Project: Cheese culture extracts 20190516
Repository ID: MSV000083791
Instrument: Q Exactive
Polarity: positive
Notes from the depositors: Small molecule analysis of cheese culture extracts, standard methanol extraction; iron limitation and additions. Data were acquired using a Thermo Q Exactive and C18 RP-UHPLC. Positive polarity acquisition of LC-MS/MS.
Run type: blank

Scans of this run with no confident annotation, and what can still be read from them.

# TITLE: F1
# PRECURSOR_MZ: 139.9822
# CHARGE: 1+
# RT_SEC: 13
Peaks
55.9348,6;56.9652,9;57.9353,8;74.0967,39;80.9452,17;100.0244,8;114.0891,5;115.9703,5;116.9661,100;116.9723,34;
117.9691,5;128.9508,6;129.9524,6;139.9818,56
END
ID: Reads as inorganic or metal-containing ion. (p = 0.80)

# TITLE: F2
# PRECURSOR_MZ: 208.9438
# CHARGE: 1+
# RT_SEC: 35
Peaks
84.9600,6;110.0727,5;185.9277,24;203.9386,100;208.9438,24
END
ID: Reads as inorganic or metal-containing ion. This scan alone may not settle the call. (p = 0.78)

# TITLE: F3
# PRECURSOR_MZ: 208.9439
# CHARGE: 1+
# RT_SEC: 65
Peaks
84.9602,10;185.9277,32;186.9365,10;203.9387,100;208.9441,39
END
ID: Reads as inorganic or metal-containing ion. This scan alone may not settle the call. (p = 0.78)

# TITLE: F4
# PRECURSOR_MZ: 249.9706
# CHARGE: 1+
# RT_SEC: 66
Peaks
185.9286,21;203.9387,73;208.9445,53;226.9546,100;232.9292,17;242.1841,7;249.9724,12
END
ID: Reads as inorganic or metal-containing ion. (p = 0.80)

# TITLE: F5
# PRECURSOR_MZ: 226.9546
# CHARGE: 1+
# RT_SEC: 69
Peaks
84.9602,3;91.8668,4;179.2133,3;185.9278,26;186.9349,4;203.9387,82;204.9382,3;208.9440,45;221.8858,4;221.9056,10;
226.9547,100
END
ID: Reads as inorganic or metal-containing ion. (p = 0.80)

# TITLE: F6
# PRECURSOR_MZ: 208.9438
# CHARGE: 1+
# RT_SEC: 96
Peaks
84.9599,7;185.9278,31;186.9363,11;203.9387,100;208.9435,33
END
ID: Reads as inorganic or metal-containing ion. This scan alone may not settle the call. (p = 0.78)

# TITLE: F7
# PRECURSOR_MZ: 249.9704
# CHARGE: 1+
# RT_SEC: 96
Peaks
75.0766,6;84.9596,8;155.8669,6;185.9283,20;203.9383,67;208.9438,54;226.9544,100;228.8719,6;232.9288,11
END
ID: Reads as inorganic or metal-containing ion. (p = 0.80)

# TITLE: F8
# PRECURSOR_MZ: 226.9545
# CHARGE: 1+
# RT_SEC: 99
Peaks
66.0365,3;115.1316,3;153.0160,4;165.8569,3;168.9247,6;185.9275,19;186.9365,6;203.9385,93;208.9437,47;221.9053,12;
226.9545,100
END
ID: Reads as inorganic or metal-containing ion. (p = 0.80)

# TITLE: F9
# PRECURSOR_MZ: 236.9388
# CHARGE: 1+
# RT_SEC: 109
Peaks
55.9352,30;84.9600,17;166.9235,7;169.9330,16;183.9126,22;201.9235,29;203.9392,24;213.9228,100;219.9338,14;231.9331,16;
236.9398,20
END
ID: Reads as inorganic or metal-containing ion. (p = 0.80)

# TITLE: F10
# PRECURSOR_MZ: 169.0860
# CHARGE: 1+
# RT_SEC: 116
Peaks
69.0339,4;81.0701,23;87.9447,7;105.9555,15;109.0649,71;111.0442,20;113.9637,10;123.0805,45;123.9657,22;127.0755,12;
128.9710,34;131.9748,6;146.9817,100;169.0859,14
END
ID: Ion C9H13O3+, likely [M+H]+ of C9H12O3; structure open.

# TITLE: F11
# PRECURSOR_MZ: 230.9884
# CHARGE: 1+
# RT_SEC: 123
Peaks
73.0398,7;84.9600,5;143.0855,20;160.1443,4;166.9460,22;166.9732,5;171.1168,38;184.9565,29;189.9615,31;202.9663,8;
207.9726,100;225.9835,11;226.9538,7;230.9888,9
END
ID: Reads as inorganic or metal-containing ion. (p = 0.80)

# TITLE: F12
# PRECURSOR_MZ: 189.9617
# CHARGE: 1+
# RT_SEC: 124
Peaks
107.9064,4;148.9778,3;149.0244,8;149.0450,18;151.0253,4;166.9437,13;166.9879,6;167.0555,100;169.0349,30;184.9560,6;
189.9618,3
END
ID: Reads as siloxane background ion. (p = 0.95)

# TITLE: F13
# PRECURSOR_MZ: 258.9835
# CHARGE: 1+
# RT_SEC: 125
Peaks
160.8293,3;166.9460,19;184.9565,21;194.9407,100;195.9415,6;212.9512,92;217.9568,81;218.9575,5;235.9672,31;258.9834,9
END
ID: Reads as inorganic or metal-containing ion. (p = 0.80)

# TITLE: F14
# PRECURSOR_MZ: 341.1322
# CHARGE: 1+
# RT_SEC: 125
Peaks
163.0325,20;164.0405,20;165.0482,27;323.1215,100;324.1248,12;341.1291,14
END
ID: Ion formula probably C19H21N2O2S+. (p = 0.56).
Annotated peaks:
- 341.1291 = precursor
- 323.1215 = C19H19N2OS+ (loss of H2O)
- 165.0482 = C8H9N2S+ (loss of C11H12O2)
- 164.0405 = C8H8N2S+•
- 163.0325 = C8H7N2S+ (loss of C11H14O2)

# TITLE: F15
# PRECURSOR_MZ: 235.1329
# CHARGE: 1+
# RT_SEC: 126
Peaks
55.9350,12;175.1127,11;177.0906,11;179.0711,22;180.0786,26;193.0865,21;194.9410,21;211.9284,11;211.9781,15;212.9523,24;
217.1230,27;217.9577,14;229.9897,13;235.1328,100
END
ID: Ion formula C14H19O3+; adduct and structure open.

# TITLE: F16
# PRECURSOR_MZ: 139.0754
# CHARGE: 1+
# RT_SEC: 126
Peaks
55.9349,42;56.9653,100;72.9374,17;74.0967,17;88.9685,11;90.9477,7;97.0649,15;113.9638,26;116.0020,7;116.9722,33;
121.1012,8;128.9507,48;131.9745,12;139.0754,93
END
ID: Ion formula probably C8H11O2+. This scan alone may not settle the call. Some main peaks are unassigned, so the spectrum may be mixed.

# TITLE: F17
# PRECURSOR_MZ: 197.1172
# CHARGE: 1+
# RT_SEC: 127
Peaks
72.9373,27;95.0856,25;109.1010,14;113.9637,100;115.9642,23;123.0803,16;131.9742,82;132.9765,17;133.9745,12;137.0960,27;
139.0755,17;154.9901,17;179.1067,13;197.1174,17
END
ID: Ion formula C11H17O3+; adduct and structure open. Some main peaks are unassigned, so the spectrum may be mixed.

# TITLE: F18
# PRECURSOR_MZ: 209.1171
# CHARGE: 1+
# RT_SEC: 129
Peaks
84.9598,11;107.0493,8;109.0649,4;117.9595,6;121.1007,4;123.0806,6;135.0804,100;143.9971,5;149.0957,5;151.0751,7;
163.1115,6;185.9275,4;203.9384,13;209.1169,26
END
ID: Ion formula probably C12H17O3+. The call may need more than this one scan. (p = 0.83).
Annotated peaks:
- 209.1169 = precursor
- 163.1115 = C11H15O+ (loss of CH2O2)
- 151.0751 = C9H11O2+ (loss of C3H6O)
- 149.0957 = C10H13O+ (loss of C2H4O2)
- 135.0804 = C9H11O+ (loss of C3H6O2)
- 123.0806 = C8H11O+ (loss of C4H6O2)
- 121.1007 = C9H13+ (loss of C3H4O3)
- 107.0493 = C7H7O+ (loss of C5H10O2)

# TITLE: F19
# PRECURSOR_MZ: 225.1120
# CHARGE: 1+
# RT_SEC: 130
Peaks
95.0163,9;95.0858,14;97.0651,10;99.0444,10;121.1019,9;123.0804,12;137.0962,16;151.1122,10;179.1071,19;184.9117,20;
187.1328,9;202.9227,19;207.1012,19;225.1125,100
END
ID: Ion formula probably C12H17O4+. (p = 0.86).
Annotated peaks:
- 225.1125 = precursor
- 207.1012 = C12H15O3+ (loss of H2O)
- 179.1071 = C11H15O2+ (loss of CH2O2)
- 151.1122 = C10H15O+ (loss of C2H2O3)
- 137.0962 = C9H13O+ (loss of C3H4O3)
- 123.0804 = C8H11O+ (loss of C4H6O3)
- 121.1019 = C9H13+ (loss of C3H4O4)
- 99.0444 = C5H7O2+ (loss of C7H10O2)
- 97.0651 = C6H9O+ (loss of C6H8O3)
- 95.0858 = C7H11+ (loss of C5H6O4)

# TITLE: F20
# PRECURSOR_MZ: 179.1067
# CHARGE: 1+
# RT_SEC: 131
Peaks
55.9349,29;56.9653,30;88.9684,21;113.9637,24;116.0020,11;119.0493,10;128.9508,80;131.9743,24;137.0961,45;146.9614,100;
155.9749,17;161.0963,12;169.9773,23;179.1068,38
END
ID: Ion C11H15O2+, likely [M+H]+ of C11H14O2; structure open. Some main peaks are unassigned, so the spectrum may be mixed.

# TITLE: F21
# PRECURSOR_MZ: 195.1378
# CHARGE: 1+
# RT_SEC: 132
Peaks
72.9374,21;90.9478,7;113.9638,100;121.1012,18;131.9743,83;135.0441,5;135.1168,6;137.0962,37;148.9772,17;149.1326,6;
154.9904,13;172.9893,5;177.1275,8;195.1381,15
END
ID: Ion formula C12H19O2+; adduct and structure open. Some main peaks are unassigned, so the spectrum may be mixed.

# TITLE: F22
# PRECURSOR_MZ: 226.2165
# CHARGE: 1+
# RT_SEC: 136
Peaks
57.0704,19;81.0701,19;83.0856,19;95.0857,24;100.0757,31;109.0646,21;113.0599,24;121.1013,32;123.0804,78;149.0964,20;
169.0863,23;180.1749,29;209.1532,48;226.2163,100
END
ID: Ion formula probably C14H28NO+. (p = 0.74).
Annotated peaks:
- 226.2163 = precursor
- 180.1749 = C12H22N+ (loss of C2H6O)
- 123.0804 = C8H11O+ (loss of C6H17N)
- 121.1013 = C9H13+ (loss of C5H15NO)
- 109.0646 = C7H9O+ (loss of C7H19N)
- 100.0757 = C5H10NO+ (loss of C9H18)
- 95.0857 = C7H11+ (loss of C7H17NO)
- 83.0856 = C6H11+ (loss of C8H17NO)
- 81.0701 = C6H9+ (loss of C8H19NO)
- 57.0704 = C4H9+ (loss of C10H19NO)

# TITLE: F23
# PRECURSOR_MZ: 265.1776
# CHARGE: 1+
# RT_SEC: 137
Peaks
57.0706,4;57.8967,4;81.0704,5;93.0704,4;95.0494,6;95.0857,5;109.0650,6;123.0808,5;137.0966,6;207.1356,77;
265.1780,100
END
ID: Ion formula probably C14H26NaO3+. (p = 0.73).
Annotated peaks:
- 265.1780 = precursor
- 207.1356 = C11H20NaO2+ (loss of C3H6O)
- 137.0966 = C9H13O+ (loss of C5H13NaO2)
- 123.0808 = C8H11O+ (loss of C6H15NaO2)
- 109.0650 = C7H9O+ (loss of C7H17NaO2)
- 95.0857 = C7H11+ (loss of C7H15NaO3)
- 95.0494 = C6H7O+ (loss of C8H19NaO2)
- 93.0704 = C7H9+ (loss of C7H17NaO3)
- 81.0704 = C6H9+ (loss of C8H17NaO3)
- 57.0706 = C4H9+

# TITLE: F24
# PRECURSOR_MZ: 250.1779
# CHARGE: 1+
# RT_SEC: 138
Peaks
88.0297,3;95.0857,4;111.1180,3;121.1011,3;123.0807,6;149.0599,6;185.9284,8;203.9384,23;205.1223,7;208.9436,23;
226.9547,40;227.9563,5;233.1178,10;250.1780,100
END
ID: Ion formula C13H25NNaO2+; adduct and structure open. This ion alone may not settle the call.

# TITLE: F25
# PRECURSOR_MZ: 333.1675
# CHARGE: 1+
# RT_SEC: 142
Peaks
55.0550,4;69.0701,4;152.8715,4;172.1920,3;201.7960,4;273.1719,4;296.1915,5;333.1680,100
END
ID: Ion formula probably C17H26NaO5+. This ion alone may not settle the call.

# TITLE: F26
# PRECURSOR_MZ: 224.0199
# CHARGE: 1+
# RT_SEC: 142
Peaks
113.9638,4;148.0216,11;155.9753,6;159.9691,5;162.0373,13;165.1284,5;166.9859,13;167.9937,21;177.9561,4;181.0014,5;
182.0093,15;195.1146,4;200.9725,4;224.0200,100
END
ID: Likely 1-(1,3-benzothiazol-2-ylsulfanyl)propan-2-one, CC(=O)CSc1nc2ccccc2s1 (C10H9NOS2, [M+H]+). Class: Benzothiazoles. (p = 0.72).
Annotated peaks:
- 224.0200 = precursor
- 182.0093 = C8H8NS2+ (loss of C2H2O)
- 181.0014 = C8H7NS2+•
- 167.9937 = C7H6NS2+ (piece *Sc1nc2ccccc2s1)
- 166.9859 = C7H5NS2+•
- 162.0373 = C9H8NS+ (loss of CH2OS)
- 148.0216 = C8H6NS+ (loss of C2H4OS)
Possible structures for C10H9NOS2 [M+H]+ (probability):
- 1-(1,3-benzothiazol-2-ylsulfanyl)propan-2-one, CC(=O)CSc1nc2ccccc2s1, p=0.72
- something else, p=0.28

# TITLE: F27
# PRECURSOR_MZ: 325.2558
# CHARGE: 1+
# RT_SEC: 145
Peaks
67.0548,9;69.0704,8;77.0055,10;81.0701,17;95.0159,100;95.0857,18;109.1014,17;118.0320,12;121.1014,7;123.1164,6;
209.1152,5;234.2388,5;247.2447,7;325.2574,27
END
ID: By mass alone: 123.1164 C9H15+, 121.1014 C9H13+, 109.1014 C8H13+, 95.0857 C7H11+, 81.0701 C6H9+, 69.0704 C5H9+, 67.0548 C5H7+.

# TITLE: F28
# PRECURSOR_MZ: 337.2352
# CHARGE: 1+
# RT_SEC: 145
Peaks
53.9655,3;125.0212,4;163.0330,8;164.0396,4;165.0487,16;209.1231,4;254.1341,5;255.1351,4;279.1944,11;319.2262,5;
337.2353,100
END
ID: Ion formula probably C18H34NaO4+. This ion alone may not settle the call.

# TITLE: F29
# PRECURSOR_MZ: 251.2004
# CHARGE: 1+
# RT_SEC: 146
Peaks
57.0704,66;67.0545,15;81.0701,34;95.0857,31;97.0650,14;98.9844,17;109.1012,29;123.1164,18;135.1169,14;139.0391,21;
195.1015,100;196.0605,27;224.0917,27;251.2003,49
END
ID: Ion formula C16H27O2+; adduct and structure open. (p = 1.00).
Annotated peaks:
- 251.2003 = precursor
- 135.1169 = C10H15+ (loss of C6H12O2)
- 123.1164 = C9H15+ (loss of C7H12O2)
- 109.1012 = C8H13+ (loss of C8H14O2)
- 97.0650 = C6H9O+ (loss of C10H18O)
- 95.0857 = C7H11+ (loss of C9H16O2)
- 81.0701 = C6H9+ (loss of C10H18O2)
- 67.0545 = C5H7+ (loss of C11H20O2)
- 57.0704 = C4H9+ (loss of C12H18O2)
